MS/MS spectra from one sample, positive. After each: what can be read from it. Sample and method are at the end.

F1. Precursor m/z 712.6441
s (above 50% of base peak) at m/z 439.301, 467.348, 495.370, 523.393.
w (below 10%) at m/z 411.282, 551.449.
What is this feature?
Ion formula probably C43H86NO6+. Some main peaks are unassigned, so the spectrum may be mixed. It comes off at 25.9 min.

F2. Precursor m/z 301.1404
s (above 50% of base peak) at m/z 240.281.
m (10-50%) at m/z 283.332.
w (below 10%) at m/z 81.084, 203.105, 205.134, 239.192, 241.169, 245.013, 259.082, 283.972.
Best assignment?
Ion formula probably C16H22NaO4+. A better scan would help confirm this. Some main peaks are unassigned, so the spectrum may be mixed. It comes off at 26.0 min.

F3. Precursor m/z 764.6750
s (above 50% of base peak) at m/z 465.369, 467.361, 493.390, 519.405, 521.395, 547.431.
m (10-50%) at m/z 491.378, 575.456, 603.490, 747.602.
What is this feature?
Ion formula probably C47H90NO6+. Some main peaks are unassigned, so the spectrum may be mixed. It comes off at 26.0 min.

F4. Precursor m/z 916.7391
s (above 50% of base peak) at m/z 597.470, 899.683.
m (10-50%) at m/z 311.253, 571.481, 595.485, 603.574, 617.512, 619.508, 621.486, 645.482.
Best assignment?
Composition C59H98NO6+; not identified further. It comes off at 26.0 min.

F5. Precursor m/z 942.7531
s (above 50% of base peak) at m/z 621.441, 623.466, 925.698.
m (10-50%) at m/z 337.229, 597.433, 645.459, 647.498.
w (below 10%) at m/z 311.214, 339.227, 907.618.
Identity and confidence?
Ion formula probably C61H100NO6+. Likely class: Glycerolipids. (p = 0.78). It comes off at 26.1 min.
Peak formulas, by exact mass: 623.466 = C40H63O5+ | 621.441 = C39H59NO5+• | 597.433 = C41H57O3+

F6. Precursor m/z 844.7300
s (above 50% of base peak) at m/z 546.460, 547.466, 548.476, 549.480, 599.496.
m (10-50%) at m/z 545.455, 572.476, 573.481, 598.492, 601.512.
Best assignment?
Ion formula probably C53H96NO6+. The selected precursor is its M+2 isotope peak. It comes off at 26.3 min.

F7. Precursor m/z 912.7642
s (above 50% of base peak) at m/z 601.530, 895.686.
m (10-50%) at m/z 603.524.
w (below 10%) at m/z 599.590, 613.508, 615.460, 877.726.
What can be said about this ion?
Ion formula probably C57H102NO7+. A better scan would help confirm this. (p = 0.83). It comes off at 26.4 min.
Peak formulas, by exact mass: 877.726 = C57H97O6+ | 603.524 = C38H69NO4+•

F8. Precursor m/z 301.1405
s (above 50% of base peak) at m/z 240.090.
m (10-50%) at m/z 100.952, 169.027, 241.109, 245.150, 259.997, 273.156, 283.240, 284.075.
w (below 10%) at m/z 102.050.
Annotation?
Ion formula probably C16H22NaO4+. A better scan would help confirm this. Some main peaks are unassigned, so the spectrum may be mixed. It comes off at 26.4 min.

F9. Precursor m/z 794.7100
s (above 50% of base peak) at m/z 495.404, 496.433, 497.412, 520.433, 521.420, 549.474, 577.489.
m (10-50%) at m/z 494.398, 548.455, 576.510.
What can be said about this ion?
Ion formula probably C49H94NO6+. The selected precursor is its M+2 isotope peak. It comes off at 26.7 min.

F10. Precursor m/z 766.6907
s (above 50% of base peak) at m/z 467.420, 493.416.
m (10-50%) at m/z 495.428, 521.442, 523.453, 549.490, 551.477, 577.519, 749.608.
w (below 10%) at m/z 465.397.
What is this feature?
Ion formula probably C47H92NO6+. A better scan would help confirm this. It comes off at 26.7 min.

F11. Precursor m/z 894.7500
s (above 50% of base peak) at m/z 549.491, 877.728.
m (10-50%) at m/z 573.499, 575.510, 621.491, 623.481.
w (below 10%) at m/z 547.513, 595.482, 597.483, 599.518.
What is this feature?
Ion formula probably C57H100NO6+. Likely class: Glycerolipids. (p = 0.77). It comes off at 26.8 min.
Peak formulas, by exact mass: 877.728 = C57H97O6+ | 621.491 = C41H65O4+ | 549.491 = C38H63NO+•

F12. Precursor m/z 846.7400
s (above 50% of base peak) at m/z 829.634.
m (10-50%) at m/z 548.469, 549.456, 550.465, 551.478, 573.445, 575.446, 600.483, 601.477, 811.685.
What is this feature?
Ion formula probably C53H98NO6+. The selected precursor is its M+2 isotope peak. It comes off at 26.8 min.

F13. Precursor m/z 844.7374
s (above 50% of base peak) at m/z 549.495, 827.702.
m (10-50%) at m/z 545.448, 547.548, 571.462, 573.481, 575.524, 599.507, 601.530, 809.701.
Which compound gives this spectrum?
Composition C53H98NO6+; not identified further. A better scan would help confirm this. It comes off at 26.9 min.

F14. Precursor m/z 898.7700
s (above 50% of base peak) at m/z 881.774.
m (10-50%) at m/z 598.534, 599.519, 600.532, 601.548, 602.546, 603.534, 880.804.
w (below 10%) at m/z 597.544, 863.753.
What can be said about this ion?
Ion formula probably C53H104NO9+. The call may need more than this one scan. It comes off at 26.9 min.

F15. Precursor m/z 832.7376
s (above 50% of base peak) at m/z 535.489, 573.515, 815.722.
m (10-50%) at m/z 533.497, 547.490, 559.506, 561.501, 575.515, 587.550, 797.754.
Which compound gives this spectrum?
Ion formula probably C52H98NO6+. It comes off at 27.0 min.

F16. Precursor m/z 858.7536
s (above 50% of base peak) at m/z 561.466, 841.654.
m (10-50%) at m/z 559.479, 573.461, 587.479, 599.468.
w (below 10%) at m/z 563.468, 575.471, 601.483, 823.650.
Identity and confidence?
Ion formula probably C54H100NO6+. Some main peaks are unassigned, so the spectrum may be mixed. It comes off at 27.0 min.

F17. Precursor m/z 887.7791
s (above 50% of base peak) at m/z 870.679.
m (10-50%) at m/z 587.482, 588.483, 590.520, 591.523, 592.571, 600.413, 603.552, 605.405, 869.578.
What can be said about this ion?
Ion formula probably C55H103N2O6+. This ion alone may not settle the call. Some main peaks are unassigned, so the spectrum may be mixed. It comes off at 27.2 min.

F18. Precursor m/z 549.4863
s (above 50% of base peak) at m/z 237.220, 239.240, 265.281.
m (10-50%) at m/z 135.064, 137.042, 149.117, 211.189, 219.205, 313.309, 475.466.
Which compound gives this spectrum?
Composition C35H65O4+; not identified further. A better scan would help confirm this. Some main peaks are unassigned, so the spectrum may be mixed. It comes off at 27.2 min.

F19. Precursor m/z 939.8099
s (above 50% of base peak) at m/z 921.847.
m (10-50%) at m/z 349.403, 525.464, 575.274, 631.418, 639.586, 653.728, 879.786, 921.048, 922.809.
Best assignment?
Ion formula probably C59H107N2O6+. This ion alone may not settle the call. It comes off at 27.3 min.

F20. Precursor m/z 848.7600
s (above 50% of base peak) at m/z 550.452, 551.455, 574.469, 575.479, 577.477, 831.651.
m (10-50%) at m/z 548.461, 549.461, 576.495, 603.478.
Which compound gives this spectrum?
Composition C53H100NO6+; not identified further. The selected precursor is its M+2 isotope peak. It comes off at 27.3 min.

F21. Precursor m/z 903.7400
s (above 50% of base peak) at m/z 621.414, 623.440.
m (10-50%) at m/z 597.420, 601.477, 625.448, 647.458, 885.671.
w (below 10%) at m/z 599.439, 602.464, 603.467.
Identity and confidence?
Composition C57H100NaO6+; not identified further. A better scan would help confirm this. It comes off at 27.4 min.

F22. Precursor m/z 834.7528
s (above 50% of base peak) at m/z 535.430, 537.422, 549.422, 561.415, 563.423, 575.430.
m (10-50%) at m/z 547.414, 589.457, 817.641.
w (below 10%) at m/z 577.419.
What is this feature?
Ion formula probably C52H100NO6+. Some main peaks are unassigned, so the spectrum may be mixed. It comes off at 27.4 min.

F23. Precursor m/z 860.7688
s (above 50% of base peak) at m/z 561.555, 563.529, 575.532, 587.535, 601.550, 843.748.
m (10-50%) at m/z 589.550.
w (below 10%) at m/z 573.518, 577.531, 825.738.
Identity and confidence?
Ion formula probably C54H102NO6+. It comes off at 27.4 min.

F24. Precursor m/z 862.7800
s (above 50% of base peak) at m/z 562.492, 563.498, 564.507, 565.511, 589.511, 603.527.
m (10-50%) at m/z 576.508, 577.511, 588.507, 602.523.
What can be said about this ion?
Ion formula probably C54H102NO6+. The selected precursor is its M+2 isotope peak. It comes off at 27.5 min.

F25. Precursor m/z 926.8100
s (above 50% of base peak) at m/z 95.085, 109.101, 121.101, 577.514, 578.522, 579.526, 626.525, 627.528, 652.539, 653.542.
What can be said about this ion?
Composition C59H106NO6+; not identified further. Likely class: Glycerolipids. The selected precursor is its M+2 isotope peak. (p = 0.92). It comes off at 27.5 min.

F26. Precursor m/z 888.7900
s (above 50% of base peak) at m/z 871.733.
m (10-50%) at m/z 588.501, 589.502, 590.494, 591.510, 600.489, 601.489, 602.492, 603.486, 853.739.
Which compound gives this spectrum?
Composition C56H104NO6+; not identified further. The selected precursor is its M+2 isotope peak. It comes off at 27.5 min.

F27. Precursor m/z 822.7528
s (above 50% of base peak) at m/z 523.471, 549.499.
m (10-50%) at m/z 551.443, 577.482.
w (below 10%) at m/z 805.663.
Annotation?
Ion formula probably C51H100NO6+. It comes off at 27.6 min.

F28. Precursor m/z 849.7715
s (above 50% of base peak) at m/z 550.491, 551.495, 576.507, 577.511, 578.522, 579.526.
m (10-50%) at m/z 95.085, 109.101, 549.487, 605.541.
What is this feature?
Ion formula probably C53H102NO6+. The selected precursor is its M+1 isotope peak. It comes off at 27.6 min.

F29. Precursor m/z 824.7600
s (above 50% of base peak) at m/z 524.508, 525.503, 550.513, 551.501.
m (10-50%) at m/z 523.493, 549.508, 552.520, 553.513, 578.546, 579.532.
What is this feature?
Composition C51H100NO6+; not identified further. The selected precursor is its M+2 isotope peak. It comes off at 27.7 min.

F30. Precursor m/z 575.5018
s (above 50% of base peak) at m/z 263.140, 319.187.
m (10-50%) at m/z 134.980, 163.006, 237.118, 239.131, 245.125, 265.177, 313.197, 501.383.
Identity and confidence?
Composition C37H67O4+; not identified further. A better scan would help confirm this. Some main peaks are unassigned, so the spectrum may be mixed. It comes off at 27.7 min.

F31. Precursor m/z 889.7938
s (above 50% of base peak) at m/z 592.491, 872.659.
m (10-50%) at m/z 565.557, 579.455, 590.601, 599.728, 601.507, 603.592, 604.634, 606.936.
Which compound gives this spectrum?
Ion formula probably C55H105N2O6+. This ion alone may not settle the call. It comes off at 27.7 min.

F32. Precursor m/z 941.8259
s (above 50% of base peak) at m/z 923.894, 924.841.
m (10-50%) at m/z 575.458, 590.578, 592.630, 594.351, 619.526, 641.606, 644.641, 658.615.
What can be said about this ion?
Composition C59H109N2O6+; not identified further. This ion alone may not settle the call. It comes off at 27.7 min.

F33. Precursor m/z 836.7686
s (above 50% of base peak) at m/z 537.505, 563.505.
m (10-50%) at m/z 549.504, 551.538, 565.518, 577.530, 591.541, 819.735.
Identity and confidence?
Ion formula probably C52H102NO6+. It comes off at 27.8 min.

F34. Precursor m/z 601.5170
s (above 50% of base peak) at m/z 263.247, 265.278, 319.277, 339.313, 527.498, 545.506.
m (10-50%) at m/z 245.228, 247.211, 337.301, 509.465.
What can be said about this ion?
Ion formula probably C39H69O4+. A better scan would help confirm this. Some main peaks are unassigned, so the spectrum may be mixed. It comes off at 27.9 min.

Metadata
Mass spectrometer: LTQ Velos ETD
Run type: pooled QC
Method: LC-MS/MS lipidomics positive mode
Data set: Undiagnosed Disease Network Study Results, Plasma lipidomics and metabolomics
